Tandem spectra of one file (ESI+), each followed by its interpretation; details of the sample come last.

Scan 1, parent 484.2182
435.1646 ; intensité 1.00 | 417.1485 ; intensité 0.95 | 389.1579 ; intensité 0.93 | 449.1729 ; intensité 0.88 | 329.1389 ; intensité 0.76 | 357.1337 ; intensité 0.74 <C20H21O6+> | 371.1495 ; intensité 0.60 <C21H23O6+> | 269.1178 ; intensité 0.59 | 343.1545 ; intensité 0.57 <C20H23O5+> | 283.1337 ; intensité 0.56 | 311.1282 ; intensité 0.53 | 375.1445 ; intensité 0.52 <C20H23O7+> | 325.1439 ; intensité 0.49 <C20H21O4+> | 407.1689 ; intensité 0.48 | 241.1228 ; intensité 0.45 <C16H17O2+> | 301.1440 ; intensité 0.45 <C18H21O4+> | 417.1955 ; intensité 0.44 | 315.1232 ; intensité 0.43 | 421.1865 ; intensité 0.43 <C22H29O8+> | 297.1129 ; intensité 0.43 | 315.1602 ; intensité 0.42 <C19H23O4+> | 403.1800 ; intensité 0.41
Annotation: Ion formula C23H34NO10+; adduct and structure open. Confidence 1.00. Retention 444 s.

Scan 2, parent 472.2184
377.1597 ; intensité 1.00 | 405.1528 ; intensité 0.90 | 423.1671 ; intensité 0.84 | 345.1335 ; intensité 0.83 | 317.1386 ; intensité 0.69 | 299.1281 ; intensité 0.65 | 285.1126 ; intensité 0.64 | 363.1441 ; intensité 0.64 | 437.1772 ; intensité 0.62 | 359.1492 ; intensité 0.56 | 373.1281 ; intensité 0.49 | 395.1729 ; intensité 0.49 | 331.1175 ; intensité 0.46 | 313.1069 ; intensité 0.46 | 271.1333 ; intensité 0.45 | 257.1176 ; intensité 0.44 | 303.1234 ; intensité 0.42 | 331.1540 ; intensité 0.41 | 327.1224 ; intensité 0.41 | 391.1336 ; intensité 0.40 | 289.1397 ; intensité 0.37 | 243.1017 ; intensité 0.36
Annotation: Likely formula C22H30O10 ([M+NH4]+, ion C22H34NO10+). Retention 445 s.

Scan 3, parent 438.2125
403.1732 ; intensité 1.00 | 343.1546 ; intensité 0.73 <C20H23O5+> | 421.1874 ; intensité 0.61 <C22H29O8+> | 389.1610 ; intensité 0.54 <C21H25O7+> | 375.1811 ; intensité 0.52 <C21H27O6+> | 357.1702 ; intensité 0.47 <C21H25O5+> | 297.1491 ; intensité 0.44 <C19H21O3+> | 371.1492 ; intensité 0.43 <C21H23O6+> | 361.1652 ; intensité 0.39 <C20H25O6+> | 329.1389 ; intensité 0.37 <C19H21O5+> | 315.1598 ; intensité 0.36 <C19H23O4+> | 283.1336 ; intensité 0.35 | 325.1436 ; intensité 0.34 <C20H21O4+> | 385.1617 ; intensité 0.32 | 311.1281 ; intensité 0.27 <C19H19O4+> | 269.1533 ; intensité 0.27 | 385.2067 ; intensité 0.26 | 255.1388 ; intensité 0.25 <C17H19O2+> | 301.1440 ; intensité 0.24 <C18H21O4+> | 329.1758 ; intensité 0.23 <C20H25O4+> | 145.1012 ; intensité 0.22 <C11H13+> | 357.2081 ; intensité 0.22
Annotation: Likely formula C22H28O8 ([M+NH4]+, ion C22H32NO8+). Likely class: Prenol lipids. Confidence 0.97. Retention 445 s.

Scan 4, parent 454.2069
405.1526 ; intensité 1.00 | 419.1603 ; intensité 0.94 | 359.1491 ; intensité 0.77 <C20H23O6+> | 419.2092 ; intensité 0.73 | 387.1437 ; intensité 0.73 | 437.1782 ; intensité 0.71 | 377.1605 ; intensité 0.64 <C20H25O7+> | 327.1227 ; intensité 0.64 <C19H19O5+> | 345.1332 ; intensité 0.63 | 391.1743 ; intensité 0.60 | 299.1285 ; intensité 0.60 | 271.1333 ; intensité 0.57 <C17H19O3+> | 401.2007 ; intensité 0.56 | 341.1756 ; intensité 0.56 <C21H25O4+> | 359.1862 ; intensité 0.51 <C21H27O5+> | 313.1439 ; intensité 0.48 <C19H21O4+> | 341.1383 ; intensité 0.48 | 373.2040 ; intensité 0.47 | 387.1822 ; intensité 0.47 | 331.1546 ; intensité 0.44 <C19H23O5+> | 285.1130 ; intensité 0.42 | 257.1176 ; intensité 0.42 <C16H17O3+>
Annotation: Likely formula C22H28O9 ([M+NH4]+, ion C22H32NO9+). Confidence 0.97. Retention 446 s.

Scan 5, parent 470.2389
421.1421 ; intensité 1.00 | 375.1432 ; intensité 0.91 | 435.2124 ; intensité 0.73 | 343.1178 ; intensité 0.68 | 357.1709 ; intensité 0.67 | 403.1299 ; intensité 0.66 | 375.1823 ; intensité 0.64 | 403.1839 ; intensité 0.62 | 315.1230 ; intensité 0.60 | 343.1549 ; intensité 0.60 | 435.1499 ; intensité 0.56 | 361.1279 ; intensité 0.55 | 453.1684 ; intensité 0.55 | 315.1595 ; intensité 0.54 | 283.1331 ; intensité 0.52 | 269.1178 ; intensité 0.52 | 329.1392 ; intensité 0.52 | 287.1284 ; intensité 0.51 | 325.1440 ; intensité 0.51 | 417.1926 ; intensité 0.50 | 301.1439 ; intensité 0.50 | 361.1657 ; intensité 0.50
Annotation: Ion formula C23H36NO9+; adduct and structure open. Retention 446 s.

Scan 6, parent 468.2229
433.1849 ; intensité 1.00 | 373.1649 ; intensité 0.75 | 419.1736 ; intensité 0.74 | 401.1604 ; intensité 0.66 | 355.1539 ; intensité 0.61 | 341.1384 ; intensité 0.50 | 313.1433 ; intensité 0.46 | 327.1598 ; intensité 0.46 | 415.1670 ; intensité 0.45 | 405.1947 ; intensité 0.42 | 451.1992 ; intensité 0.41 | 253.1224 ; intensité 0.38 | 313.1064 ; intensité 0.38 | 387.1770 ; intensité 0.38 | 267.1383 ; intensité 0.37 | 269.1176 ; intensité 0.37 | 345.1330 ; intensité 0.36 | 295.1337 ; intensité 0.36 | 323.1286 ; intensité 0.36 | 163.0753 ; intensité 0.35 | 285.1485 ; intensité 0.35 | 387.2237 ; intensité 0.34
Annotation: Likely formula C23H30O9 ([M+NH4]+, ion C23H34NO9+). Retention 446 s.

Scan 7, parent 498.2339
462.2690 ; intensité 1.00 | 403.1779 ; intensité 0.83 <C22H27O7+> | 431.1719 ; intensité 0.79 <C23H27O8+> | 463.1967 ; intensité 0.76 <C24H31O9+> | 337.2529 ; intensité 0.75 | 449.1890 ; intensité 0.74 | 385.1651 ; intensité 0.68 <C22H25O6+> | 371.1495 ; intensité 0.63 <C21H23O6+> | 343.1546 ; intensité 0.60 | 126.0222 ; intensité 0.59 | 325.1440 ; intensité 0.55 | 389.1604 ; intensité 0.49 <C21H25O7+> | 311.1279 ; intensité 0.48 | 283.1331 ; intensité 0.47 | 297.1493 ; intensité 0.46 | 329.1390 ; intensité 0.45 | 357.1703 ; intensité 0.44 <C21H25O5+> | 353.1382 ; intensité 0.41 | 445.1758 ; intensité 0.39 | 297.1126 ; intensité 0.38 | 133.1015 ; intensité 0.38 <C10H13+> | 319.2424 ; intensité 0.38
Annotation: Likely formula C24H32O10 ([M+NH4]+, ion C24H36NO10+). Confidence 0.95. Retention 448 s.

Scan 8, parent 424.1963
389.1592 ; intensité 1.00 | 375.1441 ; intensité 0.93 <C20H23O7+> | 407.1651 ; intensité 0.85 | 329.1389 ; intensité 0.84 <C19H21O5+> | 389.1977 ; intensité 0.63 | 357.1332 ; intensité 0.56 | 347.1492 ; intensité 0.54 <C19H23O6+> | 361.1645 ; intensité 0.52 | 371.1862 ; intensité 0.50 | 301.1437 ; intensité 0.49 <C18H21O4+> | 329.1758 ; intensité 0.48 <C20H25O4+> | 269.1180 ; intensité 0.46 | 283.1334 ; intensité 0.44 <C18H19O3+> | 343.1912 ; intensité 0.40 | 287.1284 ; intensité 0.40 <C17H19O4+> | 407.2102 ; intensité 0.39 | 241.1227 ; intensité 0.39 <C16H17O2+> | 343.1540 ; intensité 0.39 <C20H23O5+> | 297.1127 ; intensité 0.38 <C18H17O4+> | 311.1281 ; intensité 0.38 <C19H19O4+> | 255.1384 ; intensité 0.37 <C17H19O2+> | 199.1118 ; intensité 0.35 <C14H15O+>
Annotation: Likely formula C21H26O8 ([M+NH4]+, ion C21H30NO8+). Confidence 0.96. Retention 449 s.

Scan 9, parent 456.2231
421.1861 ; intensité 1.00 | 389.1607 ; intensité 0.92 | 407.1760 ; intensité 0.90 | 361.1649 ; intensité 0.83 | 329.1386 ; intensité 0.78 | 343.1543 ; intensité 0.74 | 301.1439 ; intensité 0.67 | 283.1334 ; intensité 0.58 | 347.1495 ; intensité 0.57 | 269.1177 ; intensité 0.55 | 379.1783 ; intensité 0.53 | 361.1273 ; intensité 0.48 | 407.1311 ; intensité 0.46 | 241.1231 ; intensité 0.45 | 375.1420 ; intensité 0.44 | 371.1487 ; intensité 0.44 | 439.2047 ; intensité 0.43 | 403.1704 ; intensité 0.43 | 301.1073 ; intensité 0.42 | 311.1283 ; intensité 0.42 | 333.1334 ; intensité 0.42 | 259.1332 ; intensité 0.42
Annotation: Ion formula C22H34NO9+; adduct and structure open. Retention 450 s.

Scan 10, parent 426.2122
391.1750 ; intensité 1.00 | 377.1604 ; intensité 0.89 <C20H25O7+> | 331.1544 ; intensité 0.77 <C19H23O5+> | 359.1497 ; intensité 0.69 <C20H23O6+> | 409.1904 ; intensité 0.58 | 271.1334 ; intensité 0.54 | 313.1437 ; intensité 0.54 <C19H21O4+> | 345.1700 ; intensité 0.52 <C20H25O5+> | 299.1283 ; intensité 0.50 <C18H19O4+> | 317.1388 ; intensité 0.44 <C18H21O5+> | 349.1651 ; intensité 0.42 <C19H25O6+> | 303.1596 ; intensité 0.41 <C18H23O4+> | 288.1959 ; intensité 0.41 <C18H26NO2+> | 285.1488 ; intensité 0.40 <C18H21O3+> | 363.1805 ; intensité 0.39 <C20H27O6+> | 373.1647 ; intensité 0.37 <C21H25O6+> | 253.1230 ; intensité 0.34 | 243.1381 ; intensité 0.33 <C16H19O2+> | 229.1223 ; intensité 0.32 <C15H17O2+> | 257.1175 ; intensité 0.31 | 408.2907 ; intensité 0.30 | 289.1440 ; intensité 0.30 <C17H21O4+>
Annotation: Ion formula C21H32NO8+; adduct and structure open. Confidence 1.00. Retention 452 s.

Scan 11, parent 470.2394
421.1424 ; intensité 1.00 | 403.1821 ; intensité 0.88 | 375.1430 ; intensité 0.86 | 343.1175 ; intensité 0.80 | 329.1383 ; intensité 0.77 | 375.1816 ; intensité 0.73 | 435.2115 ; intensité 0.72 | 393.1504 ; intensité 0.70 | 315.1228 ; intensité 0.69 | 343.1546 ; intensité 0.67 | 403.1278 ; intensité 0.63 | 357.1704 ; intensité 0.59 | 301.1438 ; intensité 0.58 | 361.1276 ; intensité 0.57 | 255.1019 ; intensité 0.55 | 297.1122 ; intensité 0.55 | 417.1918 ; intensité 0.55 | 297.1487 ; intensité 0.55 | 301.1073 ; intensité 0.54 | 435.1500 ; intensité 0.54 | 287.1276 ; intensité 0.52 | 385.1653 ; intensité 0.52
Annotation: Likely formula C23H32O9 ([M+NH4]+, ion C23H36NO9+). Some main peaks are unassigned, so the spectrum may be mixed. Retention 453 s.

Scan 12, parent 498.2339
463.1949 ; intensité 1.00 | 403.1772 ; intensité 0.90 <C22H27O7+> | 449.1840 ; intensité 0.88 <C23H29O9+> | 431.1709 ; intensité 0.84 <C23H27O8+> | 371.1498 ; intensité 0.75 <C21H23O6+> | 385.1636 ; intensité 0.63 | 357.1707 ; intensité 0.55 <C21H25O5+> | 311.1275 ; intensité 0.54 | 325.1444 ; intensité 0.52 | 343.1544 ; intensité 0.52 | 283.1332 ; intensité 0.52 | 353.1389 ; intensité 0.52 <C21H21O5+> | 389.1613 ; intensité 0.50 <C21H25O7+> | 227.1079 ; intensité 0.46 <C15H15O2+> | 329.1387 ; intensité 0.45 | 269.1182 ; intensité 0.45 <C17H17O3+> | 95.0497 ; intensité 0.45 <C6H7O+> | 417.1962 ; intensité 0.44 | 109.0654 ; intensité 0.43 <C7H9O+> | 413.1555 ; intensité 0.41 | 241.1235 ; intensité 0.40 <C16H17O2+> | 357.1328 ; intensité 0.40
Annotation: Likely formula C24H32O10 ([M+NH4]+, ion C24H36NO10+). Confidence 0.87. Retention 454 s.

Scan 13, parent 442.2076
393.1540 ; intensité 1.00 | 347.1494 ; intensité 0.95 <C19H23O6+> | 407.1656 ; intensité 0.82 | 375.1440 ; intensité 0.80 <C20H23O7+> | 287.1283 ; intensité 0.70 | 315.1235 ; intensité 0.61 <C18H19O5+> | 333.1338 ; intensité 0.59 <C18H21O6+> | 425.1797 ; intensité 0.56 | 365.1599 ; intensité 0.51 <C19H25O7+> | 269.1178 ; intensité 0.50 | 301.1441 ; intensité 0.49 <C18H21O4+> | 255.1022 ; intensité 0.47 | 329.1390 ; intensité 0.46 <C19H21O5+> | 379.1757 ; intensité 0.46 <C20H27O7+> | 227.1075 ; intensité 0.45 <C15H15O2+> | 305.1388 ; intensité 0.44 <C17H21O5+> | 273.1129 ; intensité 0.42 | 297.1128 ; intensité 0.40 <C18H17O4+> | 241.1228 ; intensité 0.38 <C16H17O2+> | 259.1337 ; intensité 0.37 <C16H19O3+> | 389.2008 ; intensité 0.37 | 361.1284 ; intensité 0.36 <C19H21O7+>
Annotation: Likely formula C21H28O9 ([M+NH4]+, ion C21H32NO9+). Confidence 0.96. Retention 455 s.

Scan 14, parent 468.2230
433.1820 ; intensité 1.00 | 401.1585 ; intensité 0.87 | 419.1750 ; intensité 0.84 | 373.1653 ; intensité 0.75 <C21H25O6+> | 355.1540 ; intensité 0.67 | 313.1440 ; intensité 0.65 | 341.1386 ; intensité 0.60 <C20H21O5+> | 451.1976 ; intensité 0.56 <C23H31O9+> | 327.1600 ; intensité 0.54 <C20H23O4+> | 359.1488 ; intensité 0.52 | 391.1772 ; intensité 0.50 <C21H27O7+> | 405.1928 ; intensité 0.48 <C22H29O7+> | 299.1281 ; intensité 0.48 | 267.1385 ; intensité 0.44 | 415.2221 ; intensité 0.38 <C20H33NO8+•> | 295.1329 ; intensité 0.37 | 415.1739 ; intensité 0.37 | 331.1540 ; intensité 0.36 | 227.1073 ; intensité 0.36 <C15H15O2+> | 253.1240 ; intensité 0.35 <C17H17O2+> | 281.1174 ; intensité 0.35 | 173.0960 ; intensité 0.35 <C12H13O+>
Annotation: Ion formula C23H34NO9+; adduct and structure open. Confidence 1.00. Retention 455 s.

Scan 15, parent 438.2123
403.1719 ; intensité 1.00 | 421.1862 ; intensité 0.89 <C22H29O8+> | 343.1541 ; intensité 0.82 <C20H23O5+> | 389.1599 ; intensité 0.78 <C21H25O7+> | 375.1805 ; intensité 0.56 <C21H27O6+> | 371.1488 ; intensité 0.53 | 361.1646 ; intensité 0.45 <C20H25O6+> | 357.1699 ; intensité 0.45 <C21H25O5+> | 325.1433 ; intensité 0.43 | 283.1330 ; intensité 0.43 | 315.1594 ; intensité 0.43 <C19H23O4+> | 329.1380 ; intensité 0.38 | 297.1487 ; intensité 0.37 <C19H21O3+> | 311.1280 ; intensité 0.36 <C19H19O4+> | 385.1607 ; intensité 0.35 | 301.1435 ; intensité 0.35 <C18H21O4+> | 329.1748 ; intensité 0.34 <C20H25O4+> | 385.2061 ; intensité 0.34 | 255.1384 ; intensité 0.33 <C17H19O2+> | 403.2143 ; intensité 0.33 | 269.1178 ; intensité 0.31 | 265.1224 ; intensité 0.31
Annotation: Likely formula C22H28O8 ([M+NH4]+, ion C22H32NO8+). Confidence 0.97. Retention 456 s.

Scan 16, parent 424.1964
389.1581 ; intensité 1.00 | 329.1385 ; intensité 0.95 <C19H21O5+> | 375.1437 ; intensité 0.94 | 407.1649 ; intensité 0.93 | 389.1973 ; intensité 0.87 | 347.1494 ; intensité 0.67 <C19H23O6+> | 371.1860 ; intensité 0.61 | 357.1330 ; intensité 0.60 | 361.1642 ; intensité 0.56 | 283.1333 ; intensité 0.54 <C18H19O3+> | 329.1757 ; intensité 0.51 <C20H25O4+> | 315.1230 ; intensité 0.51 <C18H19O5+> | 301.1440 ; intensité 0.51 <C18H21O4+> | 343.1917 ; intensité 0.50 | 343.1541 ; intensité 0.50 <C20H23O5+> | 241.1226 ; intensité 0.49 <C16H17O2+> | 269.1178 ; intensité 0.49 | 407.2099 ; intensité 0.42 | 311.1649 ; intensité 0.42 <C20H23O3+> | 315.1595 ; intensité 0.41 <C19H23O4+> | 311.1282 ; intensité 0.41 <C19H19O4+> | 287.1284 ; intensité 0.39 <C17H19O4+>
Annotation: Ion formula C21H30NO8+; adduct and structure open. Confidence 0.99. Retention 456 s.

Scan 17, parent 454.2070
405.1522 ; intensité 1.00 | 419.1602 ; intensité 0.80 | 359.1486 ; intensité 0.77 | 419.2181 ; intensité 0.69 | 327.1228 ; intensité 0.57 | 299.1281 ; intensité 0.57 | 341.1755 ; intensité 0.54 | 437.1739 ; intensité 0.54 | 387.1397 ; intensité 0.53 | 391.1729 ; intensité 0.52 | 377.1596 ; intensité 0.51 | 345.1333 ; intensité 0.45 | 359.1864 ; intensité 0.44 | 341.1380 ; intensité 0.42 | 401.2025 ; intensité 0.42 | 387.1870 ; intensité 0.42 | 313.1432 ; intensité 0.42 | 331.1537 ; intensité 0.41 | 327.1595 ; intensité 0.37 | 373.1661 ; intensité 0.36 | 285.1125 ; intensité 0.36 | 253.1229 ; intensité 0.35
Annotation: Ion formula C22H32NO9+; adduct and structure open. This scan alone may not settle the call. Retention 457 s.

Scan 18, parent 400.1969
351.1437 ; intensité 1.00 | 365.1591 ; intensité 0.83 | 305.1384 ; intensité 0.77 <C17H21O5+> | 245.1175 ; intensité 0.68 | 333.1335 ; intensité 0.65 <C18H21O6+> | 291.1228 ; intensité 0.60 <C16H19O5+> | 273.1122 ; intensité 0.60 <C16H17O4+> | 323.1489 ; intensité 0.54 | 383.1700 ; intensité 0.47 | 217.1225 ; intensité 0.43 <C14H17O2+> | 231.1019 ; intensité 0.42 | 259.1329 ; intensité 0.41 <C16H19O3+> | 319.1175 ; intensité 0.40 | 287.1278 ; intensité 0.40 <C17H19O4+> | 337.1645 ; intensité 0.40 | 263.1281 ; intensité 0.36 <C15H19O4+> | 227.1073 ; intensité 0.35 | 277.1437 ; intensité 0.32 <C16H21O4+> | 203.1069 ; intensité 0.32 <C13H15O2+> | 301.1072 ; intensité 0.30 <C17H17O5+> | 319.1540 ; intensité 0.28 | 213.0911 ; intensité 0.28 <C14H13O2+>
Annotation: Likely formula C19H26O8 ([M+NH4]+, ion C19H30NO8+). Confidence 0.99. Retention 460 s.

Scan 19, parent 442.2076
393.1530 ; intensité 1.00 | 347.1494 ; intensité 0.89 <C19H23O6+> | 375.1434 ; intensité 0.66 | 407.1642 ; intensité 0.62 | 287.1284 ; intensité 0.60 | 315.1231 ; intensité 0.59 <C18H19O5+> | 333.1337 ; intensité 0.59 <C18H21O6+> | 365.1602 ; intensité 0.54 <C19H25O7+> | 329.1383 ; intensité 0.49 | 255.1024 ; intensité 0.45 | 273.1125 ; intensité 0.45 | 150.0914 ; intensité 0.43 <C9H12NO+> | 361.1278 ; intensité 0.43 | 297.1128 ; intensité 0.42 <C18H17O4+> | 301.1436 ; intensité 0.41 <C18H21O4+> | 259.1328 ; intensité 0.40 | 379.1767 ; intensité 0.39 <C20H27O7+> | 425.1787 ; intensité 0.39 | 329.1750 ; intensité 0.39 <C20H25O4+> | 269.1177 ; intensité 0.38 | 407.2088 ; intensité 0.38 | 375.1819 ; intensité 0.38
Annotation: Ion formula C21H32NO9+; adduct and structure open. Confidence 1.00. Retention 461 s.

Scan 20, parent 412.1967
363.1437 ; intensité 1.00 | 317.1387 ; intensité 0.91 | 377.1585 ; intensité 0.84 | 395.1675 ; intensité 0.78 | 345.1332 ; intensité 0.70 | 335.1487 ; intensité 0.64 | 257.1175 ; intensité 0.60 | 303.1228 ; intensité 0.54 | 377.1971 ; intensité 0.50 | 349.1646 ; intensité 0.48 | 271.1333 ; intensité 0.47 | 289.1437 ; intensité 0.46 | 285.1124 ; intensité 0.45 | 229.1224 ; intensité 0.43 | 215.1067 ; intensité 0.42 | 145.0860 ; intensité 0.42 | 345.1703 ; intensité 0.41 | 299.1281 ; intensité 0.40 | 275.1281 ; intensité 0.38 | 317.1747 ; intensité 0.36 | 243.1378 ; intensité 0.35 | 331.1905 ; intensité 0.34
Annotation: Likely formula C20H26O8 ([M+NH4]+, ion C20H30NO8+). Retention 462 s.

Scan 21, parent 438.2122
403.1721 ; intensité 1.00 | 343.1542 ; intensité 0.89 <C20H23O5+> | 389.1598 ; intensité 0.84 <C21H25O7+> | 421.1852 ; intensité 0.78 | 371.1481 ; intensité 0.55 | 361.1646 ; intensité 0.54 <C20H25O6+> | 375.1808 ; intensité 0.52 <C21H27O6+> | 357.1702 ; intensité 0.50 <C21H25O5+> | 283.1332 ; intensité 0.45 | 315.1595 ; intensité 0.43 <C19H23O4+> | 311.1281 ; intensité 0.40 <C19H19O4+> | 297.1488 ; intensité 0.39 <C19H21O3+> | 325.1440 ; intensité 0.38 <C20H21O4+> | 255.1382 ; intensité 0.37 <C17H19O2+> | 329.1388 ; intensité 0.37 <C19H21O5+> | 403.2147 ; intensité 0.33 | 241.1226 ; intensité 0.31 <C16H17O2+> | 385.1591 ; intensité 0.29 | 269.1176 ; intensité 0.29 | 227.1072 ; intensité 0.29 <C15H15O2+> | 329.1752 ; intensité 0.28 <C20H25O4+> | 237.1281 ; intensité 0.28 <C17H17O+>
Annotation: Likely formula C22H28O8 ([M+NH4]+, ion C22H32NO8+). Confidence 0.98. Retention 462 s.

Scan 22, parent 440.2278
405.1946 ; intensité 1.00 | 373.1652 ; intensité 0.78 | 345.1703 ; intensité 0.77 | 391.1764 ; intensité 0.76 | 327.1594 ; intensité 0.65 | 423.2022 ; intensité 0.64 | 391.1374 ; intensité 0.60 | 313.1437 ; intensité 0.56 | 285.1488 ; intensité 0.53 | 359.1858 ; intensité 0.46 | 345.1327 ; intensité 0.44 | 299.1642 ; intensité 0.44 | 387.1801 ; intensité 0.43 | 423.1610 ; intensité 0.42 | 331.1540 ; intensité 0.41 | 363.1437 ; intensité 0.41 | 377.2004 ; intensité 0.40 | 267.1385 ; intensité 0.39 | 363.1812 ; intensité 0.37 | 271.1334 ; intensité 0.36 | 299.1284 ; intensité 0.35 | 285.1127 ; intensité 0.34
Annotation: Likely formula C22H30O8 ([M+NH4]+, ion C22H34NO8+). Retention 464 s.

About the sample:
Source given for the study: environmental samples
Instrument: Q Exactive
Study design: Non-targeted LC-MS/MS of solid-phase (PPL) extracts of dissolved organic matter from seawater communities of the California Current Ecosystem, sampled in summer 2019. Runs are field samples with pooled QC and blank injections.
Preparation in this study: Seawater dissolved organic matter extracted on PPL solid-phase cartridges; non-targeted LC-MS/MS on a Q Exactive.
Extract: PPL solid-phase extraction
Material: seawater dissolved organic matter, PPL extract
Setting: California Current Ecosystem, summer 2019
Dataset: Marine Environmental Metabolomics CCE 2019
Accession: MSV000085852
